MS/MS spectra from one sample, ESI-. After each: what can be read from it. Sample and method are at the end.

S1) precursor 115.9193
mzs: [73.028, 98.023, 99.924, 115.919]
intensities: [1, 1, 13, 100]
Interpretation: Likely inorganic or metal-containing ion. Estimated probability 0.80. RT 1645 s. Collision energy 21.5.

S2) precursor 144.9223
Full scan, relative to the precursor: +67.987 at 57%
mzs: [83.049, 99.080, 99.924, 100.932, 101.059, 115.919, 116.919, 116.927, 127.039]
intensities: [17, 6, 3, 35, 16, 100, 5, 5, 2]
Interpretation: Likely inorganic or metal-containing ion. Estimated probability 0.80. RT 1645 s. Collision energy 21.5.

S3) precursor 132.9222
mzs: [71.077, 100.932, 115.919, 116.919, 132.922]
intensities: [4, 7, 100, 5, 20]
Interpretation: Likely inorganic or metal-containing ion. This scan alone may not settle the call. Estimated probability 0.78. RT 1645 s. Collision energy 21.5.

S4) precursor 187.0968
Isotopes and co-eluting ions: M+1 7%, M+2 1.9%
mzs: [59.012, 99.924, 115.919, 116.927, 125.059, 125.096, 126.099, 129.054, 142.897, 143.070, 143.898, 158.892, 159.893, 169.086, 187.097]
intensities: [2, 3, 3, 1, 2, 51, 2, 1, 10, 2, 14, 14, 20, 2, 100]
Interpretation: Likely inorganic or metal-containing ion. This scan alone may not settle the call. Estimated probability 0.78. RT 1645 s. Collision energy 21.5.

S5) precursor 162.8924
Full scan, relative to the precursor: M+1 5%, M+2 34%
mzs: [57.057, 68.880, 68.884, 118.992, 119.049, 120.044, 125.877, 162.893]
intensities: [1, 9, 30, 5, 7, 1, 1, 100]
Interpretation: Likely inorganic or metal-containing ion. This scan alone may not settle the call. Estimated probability 0.78. RT 1645 s. Collision energy 21.5.

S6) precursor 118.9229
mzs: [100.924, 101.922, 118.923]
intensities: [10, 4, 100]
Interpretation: Likely inorganic or metal-containing ion. This scan alone may not settle the call. Estimated probability 0.78. The spectrum may be mixed. RT 1646 s. Collision energy 21.5.

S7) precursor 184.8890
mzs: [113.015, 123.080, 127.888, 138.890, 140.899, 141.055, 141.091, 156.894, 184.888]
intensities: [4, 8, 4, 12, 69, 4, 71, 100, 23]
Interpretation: Neutral losses: CO to 156.894, CO2 to 140.899. The spectrum may be mixed. RT 1646 s. Collision energy 21.5.

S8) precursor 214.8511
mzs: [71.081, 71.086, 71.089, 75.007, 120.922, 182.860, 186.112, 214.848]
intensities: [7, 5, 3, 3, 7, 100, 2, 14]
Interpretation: Likely inorganic or metal-containing ion. Estimated probability 0.80. The spectrum may be mixed. RT 1646 s. Collision energy 21.5.

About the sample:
Sample origin: Solanum lycopersicum
Instrument: Thermo Q Exactive Plus Orbitrap
Sample: treatment: control (no waterlogging); method: C30 reversed phase, negative mode; extract: isopropanol/chloroform/methanol lipid extraction; material: roots; strain: Moneymaker
Project: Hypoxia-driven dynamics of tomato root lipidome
